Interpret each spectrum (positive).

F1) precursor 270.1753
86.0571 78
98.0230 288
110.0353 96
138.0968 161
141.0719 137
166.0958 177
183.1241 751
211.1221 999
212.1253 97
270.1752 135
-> Unknown. Observed at 0.6 min.

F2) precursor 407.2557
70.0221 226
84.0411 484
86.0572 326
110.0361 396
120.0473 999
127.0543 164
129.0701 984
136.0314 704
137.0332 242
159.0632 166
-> By mass alone: 127.0543 C10H7+. Observed at 2.4 min.

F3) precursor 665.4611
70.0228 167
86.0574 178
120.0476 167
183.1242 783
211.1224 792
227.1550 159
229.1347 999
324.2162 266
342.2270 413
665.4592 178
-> Unassigned. Observed at 3.6 min.

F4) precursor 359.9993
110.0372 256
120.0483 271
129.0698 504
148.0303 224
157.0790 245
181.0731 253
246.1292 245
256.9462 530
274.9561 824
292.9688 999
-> Reads as inorganic or metal-containing ion. A better scan would help confirm this. Observed at 4.7 min.

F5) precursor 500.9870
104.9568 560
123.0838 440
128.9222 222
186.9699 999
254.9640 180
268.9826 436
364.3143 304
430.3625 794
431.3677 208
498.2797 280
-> Reads as inorganic or metal-containing ion. A better scan would help confirm this. Observed at 5.9 min.

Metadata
Organism or sample type: Paenibacillus
Mass spectrometer: impact HD
Material: bacterial culture extract
Medium: Nutrient Broth
Time: 96 h
Data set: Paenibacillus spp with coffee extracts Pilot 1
Keywords: Paenibacillus, Coffee
Repository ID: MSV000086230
